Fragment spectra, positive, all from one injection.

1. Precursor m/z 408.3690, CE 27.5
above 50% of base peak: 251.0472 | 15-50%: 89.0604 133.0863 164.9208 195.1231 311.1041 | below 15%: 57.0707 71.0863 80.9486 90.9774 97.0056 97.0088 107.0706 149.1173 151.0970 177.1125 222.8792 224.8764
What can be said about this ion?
Tentative composition C22H50NO5+. Some main peaks are unassigned, so the spectrum may be mixed. The spectrum may be mixed. tR 209 s.

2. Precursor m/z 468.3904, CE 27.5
above 50% of base peak: 89.0604 133.0863 | 15-50%: 80.9486 90.9773 97.0078 177.1124 206.8943 216.9234 283.1756 [C12H27O7+ (loss of C12H27N)] | below 15%: 57.0708 [C4H9+] 80.9507 99.9196 107.0708 [C4H11O3+] 128.9539 149.1176 [C7H17O3+] 158.9645 239.1492 [C10H23O6+] 450.7203
Identity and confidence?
Likely formula C24H50O7 ([M+NH4]+, ion C24H54NO7+). Likely class: Organooxygen compounds. tR 209 s.
Ranked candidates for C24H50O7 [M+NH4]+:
  Hexaethylene glycol monododecyl ether, CCCCCCCCCCCCOCCOCCOCCOCCOCCOCCO (0.20)
  something else (0.80)

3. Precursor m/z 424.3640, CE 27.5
above 50% of base peak: 89.0604 133.0863 239.1492 [C10H23O6+ (loss of C12H27N)] | 15-50%: 90.9772 97.0080 149.1177 [C7H17O3+] 220.9350 306.8525 | below 15%: 51.0750 71.0864 [C5H11+] 105.0703 [C8H9+] 121.1227 151.0968 [C6H15O4+] 164.9211 177.1124 195.1232 [C8H19O5+] 288.9224 298.7794
Identity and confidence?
[M+NH4]+ of C22H46O6; a weak lead is Laureth-5, CCCCCCCCCCCCOCCOCCOCCOCCOCCO or something close to it. tR 209 s.
Ranked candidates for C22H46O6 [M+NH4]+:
  Laureth-5, CCCCCCCCCCCCOCCOCCOCCOCCOCCO (0.59)
  CCCCCCCCCCC(C)OCCOCCOCCOCCOCCO (0.11)
  something else (0.30)

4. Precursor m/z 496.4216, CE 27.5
above 50% of base peak: 89.0604 133.0863 | 15-50%: 65.9489 65.9509 97.0068 149.1174 [C7H17O3+] 164.9207 177.1126 232.9089 283.1760 [C12H27O7+] 292.8641 | below 15%: 70.0324 80.9483 107.0706 [C4H11O3+] 195.1234 [C8H19O5+] 300.8960 305.9841 401.1804
Annotation?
Likely formula C26H54O7 ([M+NH4]+, ion C26H58NO7+). tR 209 s.
Ranked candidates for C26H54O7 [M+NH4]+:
  3,6,9,12,15,18-Hexaoxadotriacontan-1-ol, CCCCCCCCCCCCCCOCCOCCOCCOCCOCCOCCO (0.30)
  CCCCCCCCCCCCC(C)OCCOCCOCCOCCOCCOCCO (in silico) (0.05)
  something else (0.65)

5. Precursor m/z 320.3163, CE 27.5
above 50% of base peak: 57.0707 [C4H9+] 71.0863 [C5H11+] 85.1019 [C6H13+] 89.0604 97.0086 107.0709 [C4H11O3+] | 15-50%: 51.0254 73.0293 [C3H5O2+] 81.0542 97.0053 101.0604 [C5H9O2+] 111.1172 [C8H15+] 136.0416 153.0154 164.9209 233.8092
Annotation?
[M+NH4]+ of C18H38O3; a weak lead is 2-(2-tetradecoxyethoxy)ethanol, CCCCCCCCCCCCCCOCCOCCO or something close to it. tR 210 s.
Ranked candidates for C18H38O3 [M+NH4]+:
  2-(2-tetradecoxyethoxy)ethanol, CCCCCCCCCCCCCCOCCOCCO (0.52)
  something else (0.48)

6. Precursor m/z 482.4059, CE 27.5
above 50% of base peak: 89.0604 133.0863 | 15-50%: 149.1174 [C7H17O3+] 177.1125 283.1757 [C12H27O7+ (loss of C13H29N)] | below 15%: 57.0708 [C4H9+] 80.9486 87.0448 [C4H7O2+] 90.9773 97.0053 97.0088 107.0706 [C4H11O3+] 131.0707 195.1231 [C8H19O5+] 220.9348 239.1490 [C10H23O6+] 288.9225 306.8526
Annotation?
Likely formula C25H52O7 ([M+NH4]+, ion C25H56NO7+). tR 211 s.
Ranked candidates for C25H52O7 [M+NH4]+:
  CCCCCCCCCCCCCOCCOCCOCCOCCOCCOCCO (0.27)
  CCCCCCCCCCCC(C)OCCOCCOCCOCCOCCOCCO (in silico) (0.08)
  something else (0.65)

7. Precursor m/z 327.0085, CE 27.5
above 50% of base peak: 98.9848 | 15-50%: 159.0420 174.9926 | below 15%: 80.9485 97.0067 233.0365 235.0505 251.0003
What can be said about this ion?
Tentative composition C9H19Cl3O4P+. The spectrum may be mixed. tR 211 s.

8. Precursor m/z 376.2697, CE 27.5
above 50% of base peak: 159.0656 [C7H11O4+] | 15-50%: 97.0072 164.9210 299.2224 [C17H31O4+ (loss of C2H7NO2)] | below 15%: 53.0313 56.9771 57.0344 [C3H5O+] 61.0292 [C2H5O2+] 70.0449 72.9187 109.1015 [C8H13+] 110.0045 183.1749 [C12H23O+ (loss of C7H15NO5)] 198.1582 222.8797 248.2866 259.2153 307.8871
Identity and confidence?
Likely formula C19H34O6 ([M+NH4]+, ion C19H38NO6+). Likely class: Glycerolipids. This scan alone may not settle the call. tR 211 s.

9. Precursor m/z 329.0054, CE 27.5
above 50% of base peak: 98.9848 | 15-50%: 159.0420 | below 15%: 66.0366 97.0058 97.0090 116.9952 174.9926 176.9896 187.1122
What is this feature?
Tentative composition C9H19Cl3O4P+. The selected precursor is its M+2 isotope peak. tR 211 s.

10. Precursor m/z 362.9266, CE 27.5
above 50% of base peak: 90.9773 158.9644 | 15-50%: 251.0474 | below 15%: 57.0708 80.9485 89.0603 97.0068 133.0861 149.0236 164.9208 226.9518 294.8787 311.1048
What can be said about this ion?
Reads as salt cluster ion (C5H5O10Na6+). The spectrum may be mixed. tR 211 s.

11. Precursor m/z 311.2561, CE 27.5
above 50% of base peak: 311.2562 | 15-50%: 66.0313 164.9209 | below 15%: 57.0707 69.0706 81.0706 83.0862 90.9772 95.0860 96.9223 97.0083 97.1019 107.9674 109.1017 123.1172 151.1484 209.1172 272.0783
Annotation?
Composition C17H36NaO3+; not identified further. This ion alone may not settle the call. tR 212 s.

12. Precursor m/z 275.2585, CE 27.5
above 50% of base peak: 57.0708 [C4H9+] 71.0864 [C5H11+] 80.9486 89.0604 107.0708 [C4H11O3+ (loss of C12H24)] | 15-50%: 85.1019 [C6H13+ (loss of C10H22O3)] 87.0811 [C5H11O+ (loss of C11H24O2)] 140.0710 | below 15%: 59.0500 [C3H7O+] 69.0707 [C5H9+] 90.9772 97.0072 97.1016 [C7H13+ (loss of C9H22O3)] 149.1174 [C7H17O3+ (loss of C9H18)] 167.1281 186.0758 229.1217 257.2271
Annotation?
[M+H]+ of C16H34O3; probably 2-(2-dodecoxyethoxy)ethanol, CCCCCCCCCCCCOCCOCCO or a near isomer. tR 213 s.
Ranked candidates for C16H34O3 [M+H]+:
  2-(2-dodecoxyethoxy)ethanol, CCCCCCCCCCCCOCCOCCO (0.74)
  something else (0.26)

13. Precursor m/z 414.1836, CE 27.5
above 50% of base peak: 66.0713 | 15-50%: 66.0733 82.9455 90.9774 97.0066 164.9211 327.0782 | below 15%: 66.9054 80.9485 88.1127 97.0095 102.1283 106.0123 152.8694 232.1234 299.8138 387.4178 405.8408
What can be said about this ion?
Fragments with one fitting formula: 102.1283 C6H16N+, 88.1127 C5H14N+. No confident formula. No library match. tR 213 s.

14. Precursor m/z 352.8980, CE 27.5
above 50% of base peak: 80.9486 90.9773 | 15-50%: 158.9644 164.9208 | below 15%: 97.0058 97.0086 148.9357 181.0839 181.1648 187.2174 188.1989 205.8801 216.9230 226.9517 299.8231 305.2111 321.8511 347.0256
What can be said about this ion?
Reads as inorganic or metal-containing ion. tR 213 s.

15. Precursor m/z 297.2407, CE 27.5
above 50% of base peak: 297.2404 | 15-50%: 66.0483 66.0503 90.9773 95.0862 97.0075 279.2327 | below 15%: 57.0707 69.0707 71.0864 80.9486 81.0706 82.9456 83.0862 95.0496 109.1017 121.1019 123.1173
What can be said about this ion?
Composition C16H34NaO3+; not identified further. This ion alone may not settle the call. tR 214 s.

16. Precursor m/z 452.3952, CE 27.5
above 50% of base peak: 89.0603 133.0862 145.1226 [C8H17O2+] 155.0705 [C8H11O3+] 163.1332 [C8H19O3+] | 15-50%: 157.0863 [C8H13O3+] 217.1074 239.1493 [C10H23O6+] 255.1595 317.1965 | below 15%: 57.0707 [C4H9+] 101.0966 [C6H13O+] 107.0708 [C4H11O3+] 149.0238 149.1176 [C7H17O3+] 151.0968 [C6H15O4+] 173.0813 [C8H13O4+] 261.1339
Best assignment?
Likely formula C24H50O6 ([M+NH4]+, ion C24H54NO6+). The spectrum may be mixed. tR 214 s.
Ranked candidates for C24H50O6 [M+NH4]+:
  CCCCCCCCCCCCCCOCCOCCOCCOCCOCCO (0.19)
  CCCCCCCCCCOCCOCCOCCOCCOCCOCCCC (0.09)
  something else (0.72)

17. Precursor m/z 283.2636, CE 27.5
above 50% of base peak: 164.9209 283.2635 [C18H35O2+ precursor] | 15-50%: 69.0708 [C5H9+] 81.0705 [C6H9+] 89.0604 95.0862 [C7H11+ (loss of C11H24O2)] 109.1017 [C8H13+ (loss of C10H22O2)] | below 15%: 57.0708 [C4H9+] 67.0550 [C5H7+] 71.0863 [C5H11+] 83.0862 [C6H11+] 97.1019 [C7H13+ (loss of C11H22O2)] 121.1016 [C9H13+ (loss of C9H22O2)] 135.1170 [C10H15+ (loss of C8H20O2)] 222.8793 224.8768 247.2427 [C18H31+ (loss of 2 H2O)] 265.2166
Which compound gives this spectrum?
Likely formula C18H34O2 ([M+H]+, ion C18H35O2+). tR 214 s.

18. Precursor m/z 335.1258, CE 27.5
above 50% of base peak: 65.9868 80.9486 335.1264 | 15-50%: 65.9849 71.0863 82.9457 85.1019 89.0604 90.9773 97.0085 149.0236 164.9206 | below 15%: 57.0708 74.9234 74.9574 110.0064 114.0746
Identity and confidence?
Composition C19H20NaO4+; not identified further. This ion alone may not settle the call. The spectrum may be mixed. tR 215 s.

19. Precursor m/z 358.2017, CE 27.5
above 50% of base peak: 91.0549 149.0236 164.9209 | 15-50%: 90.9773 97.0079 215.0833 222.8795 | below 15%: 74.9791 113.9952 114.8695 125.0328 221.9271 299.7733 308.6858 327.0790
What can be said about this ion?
Tentative composition C21H28NO4+. The call may need more than this one scan. Some main peaks are unassigned, so the spectrum may be mixed. tR 215 s.

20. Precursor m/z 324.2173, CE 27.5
above 50% of base peak: 65.9379 149.0236 [C8H5O3+ (loss of C10H25NO)] | 15-50%: 57.0708 [C4H9+] 97.0062 101.0602 [C5H9O2+] 209.0813 [C11H13O4+ (loss of C7H17N)] | below 15%: 63.0731 80.9486 83.8934 95.9859 115.0759 [C6H11O2+] 135.8594 137.1165 186.9247 289.2542 295.0075
Identity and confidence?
Likely formula C18H26O4 ([M+NH4]+, ion C18H30NO4+). Likely class: Benzene and substituted derivatives. tR 216 s.

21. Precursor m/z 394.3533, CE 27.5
above 50% of base peak: 89.0604 133.0863 195.1232 [C8H19O5+ (loss of C13H29N)] | 15-50%: 65.8988 97.0070 107.0709 [C4H11O3+] | below 15%: 57.0708 [C4H9+] 71.0863 [C5H11+] 80.9485 82.9457 85.1019 [C6H13+] 87.0448 [C4H7O2+] 149.1176 [C7H17O3+] 151.0968 [C6H15O4+] 164.9211 177.1124 249.1234 251.0468
Annotation?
[M+NH4]+ of C21H44O5; a weak lead is 2-[2-[2-(2-tridecoxyethoxy)ethoxy]ethoxy]ethanol, CCCCCCCCCCCCCOCCOCCOCCOCCO or something close to it. tR 216 s.
Ranked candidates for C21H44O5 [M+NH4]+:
  2-[2-[2-(2-tridecoxyethoxy)ethoxy]ethoxy]ethanol, CCCCCCCCCCCCCOCCOCCOCCOCCO (0.26)
  CCCCCCCCCCCC(C)OCCOCCOCCOCCO (in silico) (0.04)
  something else (0.70)

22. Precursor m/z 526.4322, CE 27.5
above 50% of base peak: 89.0604 133.0863 | 15-50%: 66.0455 177.1127 | below 15%: 57.0708 [C4H9+] 66.0440 80.9485 85.1019 [C6H13+] 87.0448 [C4H7O2+] 87.0811 [C5H11O+] 90.9772 97.0055 97.0083 107.0709 [C4H11O3+] 128.9540 149.1178 [C7H17O3+] 283.1746 327.2021 [C14H31O8+ (loss of C13H29N)]
What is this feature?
Likely formula C27H56O8 ([M+NH4]+, ion C27H60NO8+). tR 216 s.
Ranked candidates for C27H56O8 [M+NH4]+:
  CCCCCCCCCCCCCOCCOCCOCCOCCOCCOCCOCCO (0.27)
  CC(C)CCCCCCCCCCOCCOCCOCCOCCOCCOCCOCCO (0.07)
  CCCCCCCCCCCC(C)OCCOCCOCCOCCOCCOCCOCCO (in silico) (0.04)
  something else (0.62)

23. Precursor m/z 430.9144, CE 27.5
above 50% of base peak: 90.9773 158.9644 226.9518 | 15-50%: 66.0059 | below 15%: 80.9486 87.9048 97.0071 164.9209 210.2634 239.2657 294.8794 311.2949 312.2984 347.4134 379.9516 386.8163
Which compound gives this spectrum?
Reads as salt cluster ion (C6H6O12Na7+). tR 216 s.

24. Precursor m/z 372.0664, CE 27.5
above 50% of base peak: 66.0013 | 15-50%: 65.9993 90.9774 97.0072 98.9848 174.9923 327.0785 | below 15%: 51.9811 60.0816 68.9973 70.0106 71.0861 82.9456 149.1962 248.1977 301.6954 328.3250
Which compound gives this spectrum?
Reads as inorganic or metal-containing ion. This scan alone may not settle the call. The spectrum may be mixed. tR 217 s.

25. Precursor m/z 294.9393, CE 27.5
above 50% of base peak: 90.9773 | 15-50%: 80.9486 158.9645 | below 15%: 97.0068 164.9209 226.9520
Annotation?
Reads as inorganic or metal-containing ion. tR 217 s.

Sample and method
Sample origin: Homo sapiens
Instrument: Thermo Q Exactive Orbitrap
Study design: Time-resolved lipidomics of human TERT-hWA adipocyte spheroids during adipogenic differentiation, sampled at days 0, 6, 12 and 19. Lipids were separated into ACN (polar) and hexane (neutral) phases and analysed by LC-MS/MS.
Sample: time: day 0; extract: hexane phase; strain: TERT-hWA; treatment: adipogenic differentiation cocktail; method: hexane phase; reversed phase C18; positive mode; material: Adipocyte spheroids
Dataset: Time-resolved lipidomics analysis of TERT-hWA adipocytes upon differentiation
